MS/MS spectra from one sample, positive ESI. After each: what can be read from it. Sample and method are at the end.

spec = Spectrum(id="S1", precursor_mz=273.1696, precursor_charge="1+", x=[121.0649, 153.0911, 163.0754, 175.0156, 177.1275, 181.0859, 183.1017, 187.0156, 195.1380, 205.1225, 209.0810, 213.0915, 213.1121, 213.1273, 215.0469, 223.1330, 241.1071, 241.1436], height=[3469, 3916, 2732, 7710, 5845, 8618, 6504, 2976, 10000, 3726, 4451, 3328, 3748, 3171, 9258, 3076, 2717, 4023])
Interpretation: C14H25O5+; most likely C14H24O5 as [M+H]+. No structure assigned. (p = 0.86). Retention 962 s.
Peak assignments: 121.0649: C8H9O+; 153.0911: C9H13O2+; 177.1275: C12H17O+ (loss of C2H8O4); 183.1017: C10H15O3+ (loss of C4H10O2); 195.1380: C12H19O2+ (loss of C2H6O3); 205.1225: C13H17O2+ (loss of CH8O3); 213.1121: C11H17O4+ (loss of C3H8O); 223.1330: C13H19O3+ (loss of CH6O2); 241.1436: C13H21O4+ (loss of CH4O)

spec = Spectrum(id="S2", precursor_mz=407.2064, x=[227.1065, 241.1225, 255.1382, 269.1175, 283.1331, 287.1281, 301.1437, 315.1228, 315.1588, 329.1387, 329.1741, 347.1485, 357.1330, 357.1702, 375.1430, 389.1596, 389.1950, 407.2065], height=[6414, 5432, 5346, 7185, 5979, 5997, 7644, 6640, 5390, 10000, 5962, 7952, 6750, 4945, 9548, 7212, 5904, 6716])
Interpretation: C22H31O7+; most likely C22H30O7 as [M+H]+. No structure assigned. (p = 0.89). Retention 964 s.
Peak assignments: 227.1065: C15H15O2+; 241.1225: C16H17O2+; 255.1382: C17H19O2+; 287.1281: C17H19O4+; 301.1437: C18H21O4+; 315.1588: C19H23O4+ (loss of C3H8O3); 329.1387: C19H21O5+ (loss of C3H10O2); 329.1741: C20H25O4+ (loss of C2H6O3); 347.1485: C19H23O6+ (loss of C3H8O); 357.1702: C21H25O5+ (loss of CH6O2); 389.1950: C22H29O6+ (loss of H2O); 407.2065: C22H31O7+ precursor

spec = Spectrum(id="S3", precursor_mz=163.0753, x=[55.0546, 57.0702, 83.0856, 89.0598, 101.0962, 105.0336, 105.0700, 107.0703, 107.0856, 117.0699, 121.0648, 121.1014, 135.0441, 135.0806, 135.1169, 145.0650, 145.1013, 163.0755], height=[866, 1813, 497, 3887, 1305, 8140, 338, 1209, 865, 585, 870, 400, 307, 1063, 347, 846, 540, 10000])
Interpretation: The ion is C10H11O2+. This scan alone may not settle the call. (p = 0.95). Retention 970 s.
Peak assignments: 55.0546: C4H7+; 105.0336: C7H5O+ (loss of C3H6O); 105.0700: C8H9+ (loss of C2H2O2); 107.0856: C8H11+ (loss of C2O2); 117.0699: C9H9+ (loss of CH2O2); 121.0648: C8H9O+ (loss of C2H2O); 135.0806: C9H11O+ (loss of CO); 145.0650: C10H9O+ (loss of H2O); 163.0755: C10H11O2+ precursor

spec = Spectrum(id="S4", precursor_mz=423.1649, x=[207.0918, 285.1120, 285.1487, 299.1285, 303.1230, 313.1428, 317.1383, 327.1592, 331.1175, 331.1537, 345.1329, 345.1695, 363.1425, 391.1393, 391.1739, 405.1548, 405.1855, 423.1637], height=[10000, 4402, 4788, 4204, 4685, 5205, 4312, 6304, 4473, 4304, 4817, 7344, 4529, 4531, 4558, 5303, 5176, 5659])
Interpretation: The ion is C21H27O9+. (p = 0.99). Retention 970 s.
Peak assignments: 285.1120: C17H17O4+; 285.1487: C18H21O3+; 299.1285: C18H19O4+; 303.1230: C17H19O5+; 313.1428: C19H21O4+; 317.1383: C18H21O5+; 327.1592: C20H23O4+ (loss of CH4O5); 331.1175: C18H19O6+ (loss of C3H8O3); 331.1537: C19H23O5+ (loss of C2H4O4); 345.1329: C19H21O6+ (loss of C2H6O3); 345.1695: C20H25O5+ (loss of CH2O4); 391.1393: C20H23O8+ (loss of CH4O); 405.1548: C21H25O8+ (loss of H2O); 423.1637: C21H27O9+ precursor

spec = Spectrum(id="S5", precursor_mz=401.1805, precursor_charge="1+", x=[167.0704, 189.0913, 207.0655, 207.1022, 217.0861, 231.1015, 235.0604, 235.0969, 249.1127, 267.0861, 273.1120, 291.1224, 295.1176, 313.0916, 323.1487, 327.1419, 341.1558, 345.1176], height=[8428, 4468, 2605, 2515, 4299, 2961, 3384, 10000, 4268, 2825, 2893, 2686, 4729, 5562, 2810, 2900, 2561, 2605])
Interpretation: C19H29O9+; most likely C19H28O9 as [M+H]+. No structure assigned. (p = 0.87). Retention 972 s.
Peak assignments: 167.0704: C9H11O3+; 189.0913: C12H13O2+; 207.0655: C11H11O4+; 207.1022: C12H15O3+; 217.0861: C13H13O3+; 235.0969: C13H15O4+; 249.1127: C14H17O4+; 267.0861: C13H15O6+; 273.1120: C16H17O4+; 291.1224: C16H19O5+; 295.1176: C15H19O6+; 313.0916: C14H17O8+ (loss of C5H12O); 323.1487: C17H23O6+ (loss of C2H6O3); 345.1176: C15H21O9+ (loss of C4H8)

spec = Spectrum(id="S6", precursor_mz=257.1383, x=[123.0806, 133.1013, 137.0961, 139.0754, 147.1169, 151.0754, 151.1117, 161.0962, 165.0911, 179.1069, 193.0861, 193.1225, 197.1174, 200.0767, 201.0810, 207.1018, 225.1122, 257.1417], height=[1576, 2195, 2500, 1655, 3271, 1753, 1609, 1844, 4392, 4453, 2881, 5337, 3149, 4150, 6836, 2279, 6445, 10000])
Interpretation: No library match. Formula: undetermined. Neutral losses: CH4O to 225.1122, C2H4O2 to 197.1174, CH2O2 + H2O to 193.1225. Small ions: 165.0911 C10H13O2+, 151.1117 C10H15O+, 151.0754 C9H11O2+, 147.1169 C11H15+, 139.0754 C8H11O2+, 137.0961 C9H13O+, 133.1013 C10H13+, 123.0806 C8H11O+. Retention 975 s.

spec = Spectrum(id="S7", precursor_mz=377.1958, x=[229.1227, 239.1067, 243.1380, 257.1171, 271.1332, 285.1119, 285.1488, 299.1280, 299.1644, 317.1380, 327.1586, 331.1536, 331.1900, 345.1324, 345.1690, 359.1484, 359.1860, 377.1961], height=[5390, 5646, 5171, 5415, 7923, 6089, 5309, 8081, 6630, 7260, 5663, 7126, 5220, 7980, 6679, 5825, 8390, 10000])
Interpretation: C21H29O6+; most likely C21H28O6 as [M+H]+. No structure assigned. (p = 0.83). Retention 977 s.
Peak assignments: 229.1227: C15H17O2+; 243.1380: C16H19O2+; 257.1171: C16H17O3+; 271.1332: C17H19O3+; 285.1488: C18H21O3+ (loss of C3H8O3); 299.1280: C18H19O4+ (loss of C3H10O2); 299.1644: C19H23O3+ (loss of C2H6O3); 317.1380: C18H21O5+ (loss of C3H8O); 327.1586: C20H23O4+ (loss of CH6O2); 331.1536: C19H23O5+ (loss of C2H6O); 331.1900: C20H27O4+ (loss of CH2O2); 345.1690: C20H25O5+ (loss of CH4O); 359.1860: C21H27O5+ (loss of H2O); 377.1961: C21H29O6+ precursor

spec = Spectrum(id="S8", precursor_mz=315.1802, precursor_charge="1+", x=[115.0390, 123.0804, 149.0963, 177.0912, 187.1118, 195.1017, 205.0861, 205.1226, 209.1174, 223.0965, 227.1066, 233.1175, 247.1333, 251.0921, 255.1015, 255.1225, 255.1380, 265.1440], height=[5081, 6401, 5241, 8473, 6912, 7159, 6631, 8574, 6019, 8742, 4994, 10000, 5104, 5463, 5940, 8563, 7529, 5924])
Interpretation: Best ion formula, uncertain: C16H27O6+. (p = 0.72). Retention 980 s.
Peak assignments: 115.0390: C5H7O3+; 123.0804: C8H11O+; 149.0963: C10H13O+; 187.1118: C13H15O+; 195.1017: C11H15O3+; 205.1226: C13H17O2+; 209.1174: C12H17O3+; 227.1066: C15H15O2+ (loss of CH12O4); 233.1175: C14H17O3+ (loss of C2H10O3); 247.1333: C15H19O3+ (loss of CH8O3); 255.1225: C13H19O5+ (loss of C3H8O); 265.1440: C15H21O4+ (loss of CH6O2)

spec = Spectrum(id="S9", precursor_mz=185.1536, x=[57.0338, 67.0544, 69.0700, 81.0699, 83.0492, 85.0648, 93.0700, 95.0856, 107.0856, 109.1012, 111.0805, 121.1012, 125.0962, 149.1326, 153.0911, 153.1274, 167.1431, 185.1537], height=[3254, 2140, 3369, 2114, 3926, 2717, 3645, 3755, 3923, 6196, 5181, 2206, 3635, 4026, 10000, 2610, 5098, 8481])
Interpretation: C11H21O2+; most likely C11H20O2 as [M+H]+. No structure assigned. (p = 0.89). Retention 980 s.
Peak assignments: 57.0338: C3H5O+; 67.0544: C5H7+; 69.0700: C5H9+; 81.0699: C6H9+; 83.0492: C5H7O+; 85.0648: C5H9O+; 93.0700: C7H9+ (loss of C4H12O2); 95.0856: C7H11+ (loss of C4H10O2); 107.0856: C8H11+ (loss of C3H10O2); 109.1012: C8H13+ (loss of C3H8O2); 111.0805: C7H11O+ (loss of C4H10O); 121.1012: C9H13+ (loss of C2H8O2); 125.0962: C8H13O+ (loss of C3H8O); 149.1326: C11H17+ (loss of 2 H2O); 153.1274: C10H17O+ (loss of CH4O); 167.1431: C11H19O+ (loss of H2O); 185.1537: C11H21O2+ precursor

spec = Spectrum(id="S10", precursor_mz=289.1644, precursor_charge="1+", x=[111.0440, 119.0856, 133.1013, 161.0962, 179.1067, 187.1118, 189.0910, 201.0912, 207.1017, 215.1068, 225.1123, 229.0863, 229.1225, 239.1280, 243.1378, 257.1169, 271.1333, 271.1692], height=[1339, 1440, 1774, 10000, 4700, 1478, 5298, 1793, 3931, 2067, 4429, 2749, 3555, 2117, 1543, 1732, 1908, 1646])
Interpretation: C14H25O6+; most likely C14H24O6 as [M+H]+. No structure assigned. (p = 0.84). Retention 980 s.
Peak assignments: 111.0440: C6H7O2+; 119.0856: C9H11+; 133.1013: C10H13+; 161.0962: C11H13O+; 179.1067: C11H15O2+; 187.1118: C13H15O+; 189.0910: C12H13O2+; 201.0912: C13H13O2+ (loss of CH12O4); 207.1017: C12H15O3+ (loss of C2H10O3); 225.1123: C12H17O4+ (loss of C2H8O2); 239.1280: C13H19O4+ (loss of CH6O2)

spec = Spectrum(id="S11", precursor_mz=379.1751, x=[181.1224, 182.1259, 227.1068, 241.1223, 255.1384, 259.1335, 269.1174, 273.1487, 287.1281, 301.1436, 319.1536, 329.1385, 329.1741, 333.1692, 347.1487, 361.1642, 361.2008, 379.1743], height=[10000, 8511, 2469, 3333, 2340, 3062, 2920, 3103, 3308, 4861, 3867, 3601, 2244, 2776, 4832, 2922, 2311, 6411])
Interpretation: C20H27O7+; most likely C20H26O7 as [M+H]+. No structure assigned. (p = 0.85). Retention 988 s.
Peak assignments: 181.1224: C11H17O2+; 227.1068: C15H15O2+; 241.1223: C16H17O2+; 255.1384: C17H19O2+; 259.1335: C16H19O3+; 269.1174: C17H17O3+; 273.1487: C17H21O3+; 287.1281: C17H19O4+ (loss of C3H8O3); 301.1436: C18H21O4+ (loss of C2H6O3); 319.1536: C18H23O5+ (loss of C2H4O2); 329.1385: C19H21O5+ (loss of CH6O2); 333.1692: C19H25O5+ (loss of CH2O2); 347.1487: C19H23O6+ (loss of CH4O); 361.1642: C20H25O6+ (loss of H2O); 379.1743: C20H27O7+ precursor

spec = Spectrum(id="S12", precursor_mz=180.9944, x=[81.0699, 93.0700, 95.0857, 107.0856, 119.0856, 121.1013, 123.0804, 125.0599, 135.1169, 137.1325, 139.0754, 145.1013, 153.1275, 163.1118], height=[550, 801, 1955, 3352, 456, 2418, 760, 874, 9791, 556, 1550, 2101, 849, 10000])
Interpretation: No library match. Formula: undetermined. Retention 989 s.

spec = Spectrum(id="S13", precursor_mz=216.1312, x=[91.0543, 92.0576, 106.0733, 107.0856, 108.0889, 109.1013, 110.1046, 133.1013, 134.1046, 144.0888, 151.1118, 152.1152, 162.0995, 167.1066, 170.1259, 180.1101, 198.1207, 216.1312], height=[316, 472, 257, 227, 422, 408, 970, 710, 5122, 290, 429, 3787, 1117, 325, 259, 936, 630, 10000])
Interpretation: The ion is C11H19O4+. The selected precursor is its M+1 isotope peak. Retention 991 s.

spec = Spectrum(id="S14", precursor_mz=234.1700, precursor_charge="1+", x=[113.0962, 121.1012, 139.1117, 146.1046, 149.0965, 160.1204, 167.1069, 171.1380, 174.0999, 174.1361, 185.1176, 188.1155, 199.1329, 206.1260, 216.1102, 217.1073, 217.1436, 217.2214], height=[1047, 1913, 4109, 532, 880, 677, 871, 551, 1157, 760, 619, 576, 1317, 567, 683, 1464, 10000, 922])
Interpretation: [M+NH4]+ of C11H20O4; a weak lead is 10-Methoxy-10-oxodecanoic acid, COC(=O)CCCCCCCCC(=O)O or something close to it. (p = 0.66). Retention 998 s.
Peak assignments: 113.0962: C7H13O+; 121.1012: C9H13+; 139.1117: C9H15O+ (loss of C2H9NO3); 149.0965: C10H13O+ (loss of CH11NO3); 167.1069: C10H15O2+ (loss of CH9NO2); 171.1380: C10H19O2+ (loss of CH5NO2); 185.1176: C10H17O3+ (loss of CH7NO); 199.1329: C11H19O3+ (loss of H2O + NH3); 217.1436: C11H21O4+ (loss of NH3)
Ranked candidates for C11H20O4 [M+NH4]+: 10-Methoxy-10-oxodecanoic acid, COC(=O)CCCCCCCCC(=O)O 17%; Undecanedioic acid, O=C(O)CCCCCCCCCC(=O)O 12%; not listed 71%

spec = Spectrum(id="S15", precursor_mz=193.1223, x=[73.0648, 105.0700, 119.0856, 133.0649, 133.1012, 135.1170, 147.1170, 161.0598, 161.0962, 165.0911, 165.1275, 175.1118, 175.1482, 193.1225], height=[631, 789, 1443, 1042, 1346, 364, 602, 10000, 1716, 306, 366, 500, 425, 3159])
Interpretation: The ion is C12H17O2+. This ion alone may not settle the call. Much of the strong signal is not assigned to this ion. Retention 998 s.

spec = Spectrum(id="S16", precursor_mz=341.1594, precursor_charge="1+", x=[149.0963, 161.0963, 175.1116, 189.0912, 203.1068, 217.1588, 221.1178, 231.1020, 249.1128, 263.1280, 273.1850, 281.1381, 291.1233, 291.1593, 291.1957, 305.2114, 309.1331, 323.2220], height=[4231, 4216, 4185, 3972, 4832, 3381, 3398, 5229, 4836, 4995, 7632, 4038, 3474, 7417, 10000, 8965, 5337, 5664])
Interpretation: C17H25O7+; most likely C17H24O7 as [M+H]+. No structure assigned. (p = 0.88). Retention 1000 s.
Peak assignments: 149.0963: C10H13O+; 161.0963: C11H13O+; 175.1116: C12H15O+; 189.0912: C12H13O2+; 203.1068: C13H15O2+; 217.1588: C15H21O+; 221.1178: C13H17O3+; 231.1020: C14H15O3+; 249.1128: C14H17O4+ (loss of C3H8O3); 263.1280: C15H19O4+ (loss of C2H6O3); 281.1381: C15H21O5+ (loss of C2H4O2); 291.1233: C16H19O5+ (loss of CH6O2); 309.1331: C16H21O6+ (loss of CH4O)

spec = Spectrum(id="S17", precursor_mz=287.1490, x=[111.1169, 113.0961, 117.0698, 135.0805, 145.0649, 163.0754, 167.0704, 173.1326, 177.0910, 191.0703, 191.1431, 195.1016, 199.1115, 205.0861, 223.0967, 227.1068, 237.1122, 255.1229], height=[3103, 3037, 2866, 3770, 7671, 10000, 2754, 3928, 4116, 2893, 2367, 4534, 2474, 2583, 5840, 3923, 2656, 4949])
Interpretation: C14H23O6+; most likely C14H22O6 as [M+H]+. No structure assigned. (p = 0.91). Retention 1005 s.
Peak assignments: 111.1169: C8H15+; 113.0961: C7H13O+; 117.0698: C9H9+; 135.0805: C9H11O+; 145.0649: C10H9O+; 167.0704: C9H11O3+; 173.1326: C13H17+; 177.0910: C11H13O2+; 191.0703: C11H11O3+ (loss of C3H12O3); 191.1431: C13H19O+ (loss of CH4O5); 195.1016: C11H15O3+ (loss of C3H8O3); 205.0861: C12H13O3+ (loss of C2H10O3); 223.0967: C12H15O4+ (loss of C2H8O2); 237.1122: C13H17O4+ (loss of CH6O2); 255.1229: C13H19O5+ (loss of CH4O)

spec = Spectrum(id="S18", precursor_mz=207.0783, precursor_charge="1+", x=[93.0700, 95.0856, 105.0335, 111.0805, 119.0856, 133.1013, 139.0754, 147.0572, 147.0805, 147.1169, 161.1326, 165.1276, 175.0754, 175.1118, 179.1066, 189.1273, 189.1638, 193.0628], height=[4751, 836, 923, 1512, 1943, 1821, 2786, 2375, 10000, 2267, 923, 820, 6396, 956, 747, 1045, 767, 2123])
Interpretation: Best ion formula, uncertain: C10H16KO2+. This ion alone may not settle the call. Retention 1006 s.

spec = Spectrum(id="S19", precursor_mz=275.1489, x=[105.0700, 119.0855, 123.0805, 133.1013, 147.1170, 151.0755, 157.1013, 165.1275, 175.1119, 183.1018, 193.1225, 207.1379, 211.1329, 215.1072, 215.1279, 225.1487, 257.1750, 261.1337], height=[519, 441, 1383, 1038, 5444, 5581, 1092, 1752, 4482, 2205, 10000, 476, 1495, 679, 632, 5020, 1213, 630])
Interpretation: C13H23O6+; most likely C13H22O6 as [M+H]+. No structure assigned. (p = 0.86). Retention 1006 s.
Peak assignments: 105.0700: C8H9+; 119.0855: C9H11+; 123.0805: C8H11O+; 133.1013: C10H13+; 147.1170: C11H15+; 151.0755: C9H11O2+; 157.1013: C12H13+; 165.1275: C11H17O+; 175.1119: C12H15O+; 183.1018: C10H15O3+ (loss of C3H8O3); 193.1225: C12H17O2+ (loss of CH6O4); 211.1329: C12H19O3+ (loss of CH2O2 + H2O); 215.1279: C11H19O4+ (loss of C2H4O2); 261.1337: C12H21O6+ (loss of CH2)

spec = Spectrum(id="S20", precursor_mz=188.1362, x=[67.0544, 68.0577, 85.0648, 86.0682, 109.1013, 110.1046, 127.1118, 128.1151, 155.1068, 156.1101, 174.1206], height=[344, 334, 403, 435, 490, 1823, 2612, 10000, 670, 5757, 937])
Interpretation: The ion is C10H19O3+. The selected precursor is its M+1 isotope peak. Retention 1017 s.

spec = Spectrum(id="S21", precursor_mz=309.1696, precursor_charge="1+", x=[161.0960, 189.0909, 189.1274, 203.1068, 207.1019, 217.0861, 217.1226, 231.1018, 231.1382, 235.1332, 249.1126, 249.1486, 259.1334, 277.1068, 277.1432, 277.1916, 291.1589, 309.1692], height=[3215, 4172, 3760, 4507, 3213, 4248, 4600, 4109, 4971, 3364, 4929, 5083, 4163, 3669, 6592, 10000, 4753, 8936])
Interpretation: The ion is C17H25O5+. (p = 0.99). Retention 1019 s.
Peak assignments: 161.0960: C11H13O+; 189.0909: C12H13O2+; 189.1274: C13H17O+; 203.1068: C13H15O2+; 207.1019: C12H15O3+; 217.1226: C14H17O2+ (loss of C3H8O3); 231.1018: C14H15O3+ (loss of C3H10O2); 231.1382: C15H19O2+ (loss of C2H6O3); 235.1332: C14H19O3+ (loss of C3H6O2); 249.1126: C14H17O4+ (loss of C3H8O); 249.1486: C15H21O3+ (loss of C2H4O2); 259.1334: C16H19O3+ (loss of CH6O2); 277.1432: C16H21O4+ (loss of CH4O); 291.1589: C17H23O4+ (loss of H2O); 309.1692: C17H25O5+ precursor

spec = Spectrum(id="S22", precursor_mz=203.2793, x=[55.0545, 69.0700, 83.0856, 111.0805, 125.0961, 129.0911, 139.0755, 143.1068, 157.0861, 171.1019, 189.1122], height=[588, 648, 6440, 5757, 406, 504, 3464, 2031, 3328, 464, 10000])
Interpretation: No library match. Formula: undetermined. Retention 1019 s.

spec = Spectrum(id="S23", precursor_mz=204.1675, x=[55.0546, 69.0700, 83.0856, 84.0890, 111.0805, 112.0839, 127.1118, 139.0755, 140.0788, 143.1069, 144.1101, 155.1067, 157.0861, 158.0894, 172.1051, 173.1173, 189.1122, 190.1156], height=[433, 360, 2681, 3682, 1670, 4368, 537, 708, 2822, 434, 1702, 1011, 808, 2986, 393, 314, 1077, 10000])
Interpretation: The ion is C11H23O3+. The selected precursor is its M+1 isotope peak. Retention 1020 s.

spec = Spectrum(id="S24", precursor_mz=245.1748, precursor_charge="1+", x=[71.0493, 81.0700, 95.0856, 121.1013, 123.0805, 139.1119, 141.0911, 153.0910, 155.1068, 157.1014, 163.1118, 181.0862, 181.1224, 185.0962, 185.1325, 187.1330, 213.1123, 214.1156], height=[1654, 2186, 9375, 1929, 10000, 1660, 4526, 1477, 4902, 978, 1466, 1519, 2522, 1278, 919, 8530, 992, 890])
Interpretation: C13H25O4+; most likely C13H24O4 as [M+H]+. No structure assigned. (p = 0.86). Retention 1021 s.
Peak assignments: 71.0493: C4H7O+; 81.0700: C6H9+; 95.0856: C7H11+; 121.1013: C9H13+; 123.0805: C8H11O+; 139.1119: C9H15O+; 141.0911: C8H13O2+; 155.1068: C9H15O2+ (loss of C4H10O2); 157.1014: C12H13+ (loss of CH12O4); 163.1118: C11H15O+ (loss of C2H10O3); 181.1224: C11H17O2+ (loss of C2H8O2); 187.1330: C10H19O3+ (loss of C3H6O)

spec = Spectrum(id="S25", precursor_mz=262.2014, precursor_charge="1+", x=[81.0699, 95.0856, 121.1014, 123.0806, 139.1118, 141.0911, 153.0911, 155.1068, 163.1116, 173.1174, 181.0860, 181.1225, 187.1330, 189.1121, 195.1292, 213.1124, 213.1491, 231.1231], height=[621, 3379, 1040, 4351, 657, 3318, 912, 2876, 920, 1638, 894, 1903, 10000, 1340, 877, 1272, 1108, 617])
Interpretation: C13H28NO4+; most likely C13H24O4 as [M+NH4]+. No structure assigned. (p = 0.90). Retention 1022 s.
Peak assignments: 81.0699: C6H9+; 95.0856: C7H11+; 121.1014: C9H13+; 123.0806: C8H11O+; 139.1118: C9H15O+; 141.0911: C8H13O2+; 163.1116: C11H15O+ (loss of C2H13NO3); 173.1174: C9H17O3+ (loss of C4H11NO); 181.1225: C11H17O2+ (loss of C2H11NO2); 187.1330: C10H19O3+ (loss of C3H9NO); 189.1121: C9H17O4+ (loss of C4H11N); 213.1491: C12H21O3+ (loss of CH7NO)

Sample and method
Source given for the study: environmental samples
Preparation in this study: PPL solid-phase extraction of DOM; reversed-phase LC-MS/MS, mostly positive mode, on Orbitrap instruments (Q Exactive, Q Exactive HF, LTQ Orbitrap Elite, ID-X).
Material: algae extract 45% in marine DOM
Extract: PPL solid-phase extraction
Method: laboratory 24
Data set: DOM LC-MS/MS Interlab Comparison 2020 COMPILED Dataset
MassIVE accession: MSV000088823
